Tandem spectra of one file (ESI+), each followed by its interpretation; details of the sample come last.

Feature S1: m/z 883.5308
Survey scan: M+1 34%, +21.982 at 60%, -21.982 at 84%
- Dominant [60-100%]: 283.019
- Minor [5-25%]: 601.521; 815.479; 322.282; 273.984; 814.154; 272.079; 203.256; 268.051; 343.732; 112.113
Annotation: Best ion formula, uncertain: C45H81NaO13P+. RT 447 s. CE 25.

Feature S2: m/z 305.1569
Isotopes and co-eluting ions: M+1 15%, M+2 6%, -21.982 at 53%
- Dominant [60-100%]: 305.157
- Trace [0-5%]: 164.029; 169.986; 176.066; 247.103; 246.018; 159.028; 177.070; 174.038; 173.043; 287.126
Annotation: Composition C12H26NaO7+; not identified further. This ion alone may not settle the call. RT 48 s. CE 25.

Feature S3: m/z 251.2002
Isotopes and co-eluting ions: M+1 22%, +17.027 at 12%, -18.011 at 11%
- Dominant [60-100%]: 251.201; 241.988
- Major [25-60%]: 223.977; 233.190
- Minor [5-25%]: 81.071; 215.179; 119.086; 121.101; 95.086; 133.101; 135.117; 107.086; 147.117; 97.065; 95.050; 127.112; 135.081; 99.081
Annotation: Composition C16H27O2+; not identified further. Confidence 0.91. RT 393 s. CE 25.
Annotated peaks: 251.201 precursor; 233.190 C16H25O+ (loss of H2O); 147.117 C11H15+; 135.117 C10H15+; 135.081 C9H11O+; 133.101 C10H13+; 127.112 C8H15O+; 121.101 C9H13+; 119.086 C9H11+; 107.086 C8H11+; 99.081 C6H11O+; 97.065 C6H9O+; 95.086 C7H11+; 95.050 C6H7O+; 81.071 C6H9+

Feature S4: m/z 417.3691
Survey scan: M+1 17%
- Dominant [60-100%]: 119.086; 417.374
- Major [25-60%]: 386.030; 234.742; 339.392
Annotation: Best ion formula, uncertain: C26H50NaO2+. This ion alone may not settle the call. RT 196 s. CE 25.

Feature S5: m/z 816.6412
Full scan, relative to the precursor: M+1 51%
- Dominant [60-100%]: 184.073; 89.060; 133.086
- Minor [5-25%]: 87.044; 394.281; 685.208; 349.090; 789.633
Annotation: Losses from the precursor: HCN to 789.633. Low-mass fragments fit 133.086 C6H13O3+, 89.060 C4H9O2+, 87.044 C4H7O2+. RT 299 s. CE 25.

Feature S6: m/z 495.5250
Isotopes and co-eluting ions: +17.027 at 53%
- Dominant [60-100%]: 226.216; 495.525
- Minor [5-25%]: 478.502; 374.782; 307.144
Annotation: Best ion formula, uncertain: C32H67N2O+. RT 434 s. CE 25.

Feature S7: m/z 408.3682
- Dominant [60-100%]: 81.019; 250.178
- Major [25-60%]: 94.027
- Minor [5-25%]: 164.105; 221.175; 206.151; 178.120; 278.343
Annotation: Ion C22H50NO5+, likely [M+NH4]+ of C22H46O5; structure open. Confidence 0.71. The spectrum may be mixed. RT 191 s. CE 25.
Possible structures for C22H46O5 [M+NH4]+ (probability): 2-[2-[2-(2-tetradecoxyethoxy)ethoxy]ethoxy]ethanol, CCCCCCCCCCCCCCOCCOCCOCCOCCO: 0.41; other: 0.59
Annotated peaks: 221.175 C11H25O4+; 81.019 CH5O4+

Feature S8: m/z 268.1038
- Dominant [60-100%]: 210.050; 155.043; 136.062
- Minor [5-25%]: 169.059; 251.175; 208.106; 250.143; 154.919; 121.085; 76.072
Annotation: Losses from the precursor: C5H8O4 to 136.062. Low-mass fragments fit 136.062 C5H6N5+. RT 48 s. CE 25.

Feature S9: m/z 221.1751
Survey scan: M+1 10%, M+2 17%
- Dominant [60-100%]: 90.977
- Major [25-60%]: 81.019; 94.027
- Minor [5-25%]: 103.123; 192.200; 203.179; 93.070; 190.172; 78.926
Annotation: Low-mass fragments fit 103.123 C5H15N2+. RT 186 s. CE 25.

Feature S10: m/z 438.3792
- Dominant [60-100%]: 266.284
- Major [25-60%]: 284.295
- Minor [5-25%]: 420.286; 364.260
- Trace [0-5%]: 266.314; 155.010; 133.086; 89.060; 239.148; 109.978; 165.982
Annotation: Best ion formula, uncertain: C23H52NO6+. This scan alone may not settle the call. Some main peaks are unassigned, so the spectrum may be mixed. The spectrum may be mixed. RT 124 s. CE 25.

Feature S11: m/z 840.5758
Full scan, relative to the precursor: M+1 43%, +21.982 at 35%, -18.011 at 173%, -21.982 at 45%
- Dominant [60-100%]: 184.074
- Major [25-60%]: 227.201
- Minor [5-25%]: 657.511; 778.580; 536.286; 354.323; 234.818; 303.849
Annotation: Best ion formula, uncertain: C46H83NO10P+. Confidence 0.72. RT 339 s. CE 25.
Annotated peaks: 778.580 C45H81NO7P+ (loss of CH2O3); 184.074 C5H15NO4P+

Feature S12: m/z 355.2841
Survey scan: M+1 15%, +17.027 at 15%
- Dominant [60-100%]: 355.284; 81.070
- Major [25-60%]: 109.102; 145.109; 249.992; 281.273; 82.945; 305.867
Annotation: Best ion formula, uncertain: C21H39O4+. RT 273 s. CE 25.

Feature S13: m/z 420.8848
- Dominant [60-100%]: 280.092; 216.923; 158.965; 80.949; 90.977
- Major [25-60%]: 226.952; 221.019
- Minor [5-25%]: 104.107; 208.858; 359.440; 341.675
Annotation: Reads as inorganic or metal-containing ion. Confidence 0.80. RT 49 s. CE 25.

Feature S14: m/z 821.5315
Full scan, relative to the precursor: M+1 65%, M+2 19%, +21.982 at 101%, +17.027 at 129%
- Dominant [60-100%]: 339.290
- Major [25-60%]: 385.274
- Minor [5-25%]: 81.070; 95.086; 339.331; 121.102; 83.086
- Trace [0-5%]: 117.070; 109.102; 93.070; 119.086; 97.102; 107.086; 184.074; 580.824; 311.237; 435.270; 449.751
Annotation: Best ion formula, uncertain: C46H78O10P+. RT 392 s. CE 25.

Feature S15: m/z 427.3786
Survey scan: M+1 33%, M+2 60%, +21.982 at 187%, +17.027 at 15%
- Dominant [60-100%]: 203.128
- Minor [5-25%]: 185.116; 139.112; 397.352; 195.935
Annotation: Best ion formula, uncertain: C26H51O4+. This spectrum alone may not be enough to confirm it. RT 408 s. CE 25.

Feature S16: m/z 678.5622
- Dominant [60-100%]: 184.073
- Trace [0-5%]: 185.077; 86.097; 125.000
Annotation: Probably SM 32:0;O2, C37H77N2O6P, as [M+H]+. The selected precursor is its M+1 isotope peak. Confidence 0.81. The spectrum may be mixed. RT 437 s. CE 25.

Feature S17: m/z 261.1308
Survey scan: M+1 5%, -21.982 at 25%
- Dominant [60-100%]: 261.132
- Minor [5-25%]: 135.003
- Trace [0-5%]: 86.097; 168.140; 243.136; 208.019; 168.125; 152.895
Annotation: Low-mass fragments fit 86.097 C5H12N+. RT 49 s. CE 25.

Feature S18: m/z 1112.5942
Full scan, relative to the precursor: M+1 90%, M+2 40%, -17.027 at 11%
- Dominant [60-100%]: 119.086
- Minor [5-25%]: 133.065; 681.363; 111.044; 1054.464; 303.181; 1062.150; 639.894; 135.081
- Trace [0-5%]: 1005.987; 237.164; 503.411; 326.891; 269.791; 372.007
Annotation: Low-mass fragments fit 135.081 C9H11O+, 119.086 C9H11+. RT 411 s. CE 25.

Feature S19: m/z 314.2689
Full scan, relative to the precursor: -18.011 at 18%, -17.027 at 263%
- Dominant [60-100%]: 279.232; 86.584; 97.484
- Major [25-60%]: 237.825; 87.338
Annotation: Composition C18H36NO3+; not identified further. This ion alone may not settle the call. Some main peaks are unassigned, so the spectrum may be mixed. RT 261 s. CE 25.

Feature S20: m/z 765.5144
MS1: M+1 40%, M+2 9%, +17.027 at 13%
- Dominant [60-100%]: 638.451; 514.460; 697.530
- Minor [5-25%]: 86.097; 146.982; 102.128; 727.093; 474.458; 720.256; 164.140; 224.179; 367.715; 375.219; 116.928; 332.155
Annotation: Low-mass fragments fit 164.140 C6H18N3O2+, 102.128 C6H16N+, 86.097 C5H12N+. RT 412 s. CE 25.

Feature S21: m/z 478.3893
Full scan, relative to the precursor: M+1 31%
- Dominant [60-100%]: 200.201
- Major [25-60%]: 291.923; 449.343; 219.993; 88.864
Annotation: Composition C29H52NO4+; not identified further. RT 263 s. CE 25.

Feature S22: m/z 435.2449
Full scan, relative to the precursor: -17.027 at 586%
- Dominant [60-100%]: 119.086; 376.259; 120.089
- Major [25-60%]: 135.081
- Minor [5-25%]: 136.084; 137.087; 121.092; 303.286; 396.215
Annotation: Low-mass fragments fit 135.081 C9H11O+, 119.086 C9H11+. RT 61 s. CE 25.

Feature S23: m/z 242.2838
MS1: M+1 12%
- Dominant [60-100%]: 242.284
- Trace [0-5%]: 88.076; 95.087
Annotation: Best ion formula, uncertain: C16H36N+. This scan alone may not settle the call. RT 80 s. CE 25.

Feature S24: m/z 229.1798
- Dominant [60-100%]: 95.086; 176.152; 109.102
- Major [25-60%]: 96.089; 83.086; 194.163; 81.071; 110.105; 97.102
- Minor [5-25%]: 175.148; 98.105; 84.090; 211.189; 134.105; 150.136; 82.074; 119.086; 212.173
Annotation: Ion C13H25O3+, likely [M+H]+ of C13H24O3; structure open. The spectrum may be mixed. RT 175 s. CE 25.

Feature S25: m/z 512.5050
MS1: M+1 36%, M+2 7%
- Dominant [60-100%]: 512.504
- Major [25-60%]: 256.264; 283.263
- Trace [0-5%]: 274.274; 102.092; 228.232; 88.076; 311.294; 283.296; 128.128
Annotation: Composition C32H66NO3+; not identified further. RT 436 s. CE 25.

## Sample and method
Species: Homo sapiens
Instrument: Thermo Q Exactive Orbitrap
This injection: material: renal cancer cells; medium: DMEM with 10% fetal bovine serum; strain: RCC4; genotype: STBD1 knockdown (shSTBD1); method: positive ion mode; extract: methanol-chloroform lipid extraction
Dataset: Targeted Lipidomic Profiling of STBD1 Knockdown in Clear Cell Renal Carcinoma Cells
